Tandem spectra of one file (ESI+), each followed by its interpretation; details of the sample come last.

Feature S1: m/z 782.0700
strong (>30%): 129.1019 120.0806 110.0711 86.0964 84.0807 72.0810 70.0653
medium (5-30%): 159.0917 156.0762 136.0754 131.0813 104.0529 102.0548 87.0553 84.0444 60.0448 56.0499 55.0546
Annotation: By mass alone: 159.0917 C10H11N2+, 156.0762 C6H10N3O2+, 136.0754 C8H10NO+, 131.0813 C5H11N2O2+, 129.1019 C6H13N2O+, 120.0806 C8H10N+, 110.0711 C5H8N3+, 102.0548 C4H8NO2+, 87.0553 C3H7N2O+, 86.0964 C5H12N+, 84.0807 C5H10N+, 84.0444 C4H6NO+, 72.0810 C4H10N+, 70.0653 C4H8N+, 60.0448 C2H6NO+, 56.0499 C3H6N+, 55.0546 C4H7+. It comes off at 283 s.

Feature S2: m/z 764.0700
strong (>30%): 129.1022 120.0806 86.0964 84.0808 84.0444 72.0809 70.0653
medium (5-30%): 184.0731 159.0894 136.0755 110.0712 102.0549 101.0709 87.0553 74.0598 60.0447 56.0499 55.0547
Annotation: By mass alone: 136.0755 C8H10NO+, 129.1022 C6H13N2O+, 120.0806 C8H10N+, 110.0712 C5H8N3+, 102.0549 C4H8NO2+, 101.0709 C4H9N2O+, 87.0553 C3H7N2O+, 86.0964 C5H12N+, 84.0808 C5H10N+, 84.0444 C4H6NO+, 74.0598 C3H8NO+, 72.0809 C4H10N+, 70.0653 C4H8N+, 60.0447 C2H6NO+, 56.0499 C3H6N+, 55.0547 C4H7+. It comes off at 286 s.

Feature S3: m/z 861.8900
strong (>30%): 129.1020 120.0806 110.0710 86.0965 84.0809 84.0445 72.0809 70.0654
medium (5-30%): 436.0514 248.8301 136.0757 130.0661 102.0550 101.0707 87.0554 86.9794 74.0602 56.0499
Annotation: By mass alone: 136.0757 C8H10NO+, 129.1020 C6H13N2O+, 120.0806 C8H10N+, 110.0710 C5H8N3+, 102.0550 C4H8NO2+, 101.0707 C4H9N2O+, 87.0554 C3H7N2O+, 86.0965 C5H12N+, 84.0809 C5H10N+, 84.0445 C4H6NO+, 74.0602 C3H8NO+, 72.0809 C4H10N+, 70.0654 C4H8N+, 56.0499 C3H6N+. It comes off at 293 s.

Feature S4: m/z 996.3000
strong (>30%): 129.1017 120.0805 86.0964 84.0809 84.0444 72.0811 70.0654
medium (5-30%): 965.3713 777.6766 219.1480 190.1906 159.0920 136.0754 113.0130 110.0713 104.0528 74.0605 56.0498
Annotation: By mass alone: 159.0920 C10H11N2+, 136.0754 C8H10NO+, 120.0805 C8H10N+, 110.0713 C5H8N3+, 86.0964 C5H12N+, 84.0809 C5H10N+, 84.0444 C4H6NO+, 74.0605 C3H8NO+, 72.0811 C4H10N+, 70.0654 C4H8N+, 56.0498 C3H6N+. It comes off at 300 s.

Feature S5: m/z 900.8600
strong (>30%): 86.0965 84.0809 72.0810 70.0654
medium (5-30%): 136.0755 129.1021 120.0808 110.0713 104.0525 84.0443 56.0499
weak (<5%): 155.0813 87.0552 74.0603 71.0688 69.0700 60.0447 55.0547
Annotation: By mass alone: 136.0755 C8H10NO+, 129.1021 C6H13N2O+, 120.0808 C8H10N+, 110.0713 C5H8N3+, 86.0965 C5H12N+, 84.0809 C5H10N+, 84.0443 C4H6NO+, 72.0810 C4H10N+, 70.0654 C4H8N+, 56.0499 C3H6N+. It comes off at 326 s.

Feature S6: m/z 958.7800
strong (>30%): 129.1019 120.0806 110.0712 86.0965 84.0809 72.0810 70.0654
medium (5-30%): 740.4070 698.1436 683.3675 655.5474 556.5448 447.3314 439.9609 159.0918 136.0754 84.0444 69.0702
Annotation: By mass alone: 159.0918 C10H11N2+, 136.0754 C8H10NO+, 129.1019 C6H13N2O+, 120.0806 C8H10N+, 110.0712 C5H8N3+, 86.0965 C5H12N+, 84.0809 C5H10N+, 84.0444 C4H6NO+, 72.0810 C4H10N+, 70.0654 C4H8N+, 69.0702 C5H9+. It comes off at 332 s.

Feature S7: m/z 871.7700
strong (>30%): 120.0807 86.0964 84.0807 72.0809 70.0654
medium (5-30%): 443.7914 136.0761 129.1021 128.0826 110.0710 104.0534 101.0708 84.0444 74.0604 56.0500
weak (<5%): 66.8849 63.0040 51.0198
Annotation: By mass alone: 136.0761 C8H10NO+, 129.1021 C6H13N2O+, 120.0807 C8H10N+, 110.0710 C5H8N3+, 101.0708 C4H9N2O+, 86.0964 C5H12N+, 84.0807 C5H10N+, 84.0444 C4H6NO+, 74.0604 C3H8NO+, 72.0809 C4H10N+, 70.0654 C4H8N+, 56.0500 C3H6N+. It comes off at 334 s.

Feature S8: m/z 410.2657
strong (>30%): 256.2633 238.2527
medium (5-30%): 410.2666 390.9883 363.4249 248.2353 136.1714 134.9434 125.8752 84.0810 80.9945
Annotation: Likely the lipid LPE O-14:1 (C19H40NO6P, [M+H]+). It comes off at 346 s.
Annotated peaks: m/z 84.0810 C5H10N+; m/z 238.2527 C16H32N+ (C3H9O6P lost); m/z 256.2633 C16H34NO+ (C3H7O5P lost); m/z 410.2666 C19H41NO6P+ precursor

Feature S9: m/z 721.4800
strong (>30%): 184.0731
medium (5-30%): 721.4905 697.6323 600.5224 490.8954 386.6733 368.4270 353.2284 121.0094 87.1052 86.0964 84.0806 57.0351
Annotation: By mass alone: 86.0964 C5H12N+, 84.0806 C5H10N+. It comes off at 394 s.

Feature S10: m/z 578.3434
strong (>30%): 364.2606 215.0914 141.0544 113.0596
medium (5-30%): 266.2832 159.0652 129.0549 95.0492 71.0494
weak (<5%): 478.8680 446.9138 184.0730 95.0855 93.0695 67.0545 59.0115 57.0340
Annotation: Tentatively the lipid LPS 22:2 (C28H52NO9P, [M+H]+). A better scan would help confirm this. It comes off at 422 s.
Annotated peaks: m/z 71.0494 C4H7O+; m/z 95.0492 C6H7O+; m/z 113.0596 C6H9O2+; m/z 129.0549 C6H9O3+; m/z 141.0544 C7H9O3+; m/z 159.0652 C7H11O4+; m/z 184.0730 C5H15NO4P+; m/z 215.0914 C10H15O5+; m/z 266.2832 C18H36N+; m/z 364.2606 C18H39NO4P+

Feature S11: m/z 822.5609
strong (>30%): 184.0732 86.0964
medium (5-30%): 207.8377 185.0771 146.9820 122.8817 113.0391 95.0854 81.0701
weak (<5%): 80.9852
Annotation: Likely the lipid PC 38:6;O (C46H80NO9P, [M+H]+). It comes off at 540 s.
Annotated peaks: m/z 81.0701 C6H9+; m/z 86.0964 C5H12N+; m/z 95.0854 C7H11+; m/z 113.0391 C9H5+; m/z 184.0732 C5H15NO4P+

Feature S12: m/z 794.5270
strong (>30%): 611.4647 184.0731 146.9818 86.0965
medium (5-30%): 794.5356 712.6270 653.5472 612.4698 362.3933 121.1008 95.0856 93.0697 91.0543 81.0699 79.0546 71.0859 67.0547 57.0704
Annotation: Likely the lipid PC 34:3;O (C42H78NO9P, [M+Na]+). It comes off at 542 s.
Annotated peaks: m/z 57.0704 C4H9+; m/z 67.0547 C5H7+; m/z 71.0859 C5H11+; m/z 79.0546 C6H7+; m/z 81.0699 C6H9+; m/z 86.0965 C5H12N+; m/z 91.0543 C7H7+; m/z 93.0697 C7H9+; m/z 95.0856 C7H11+; m/z 121.1008 C9H13+; m/z 146.9818 C2H5NaO4P+; m/z 794.5356 C42H78NNaO9P+ precursor

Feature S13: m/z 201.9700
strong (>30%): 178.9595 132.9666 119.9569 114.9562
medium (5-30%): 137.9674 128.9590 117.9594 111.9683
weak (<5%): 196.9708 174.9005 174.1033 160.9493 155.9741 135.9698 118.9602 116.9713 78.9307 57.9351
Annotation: Likely inorganic or metal-containing ion. It comes off at 712 s.

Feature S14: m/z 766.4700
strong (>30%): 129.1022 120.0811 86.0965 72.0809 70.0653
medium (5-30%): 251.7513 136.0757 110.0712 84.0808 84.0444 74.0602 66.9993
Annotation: By mass alone: 136.0757 C8H10NO+, 129.1022 C6H13N2O+, 120.0811 C8H10N+, 110.0712 C5H8N3+, 86.0965 C5H12N+, 84.0808 C5H10N+, 84.0444 C4H6NO+, 74.0602 C3H8NO+, 72.0809 C4H10N+, 70.0653 C4H8N+. It comes off at 718 s.

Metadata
Organism or sample type: Mus musculus
Instrument: Q Exactive
Study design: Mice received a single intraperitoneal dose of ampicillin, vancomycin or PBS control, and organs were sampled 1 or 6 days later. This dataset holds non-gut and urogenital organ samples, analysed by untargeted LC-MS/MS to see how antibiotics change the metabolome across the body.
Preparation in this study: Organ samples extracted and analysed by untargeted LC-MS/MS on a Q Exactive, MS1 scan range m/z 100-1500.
Material: thymus
Sex: female
Project: ABX 3D Mouse Plates 22-28
Tags: 3DMouse
Accession: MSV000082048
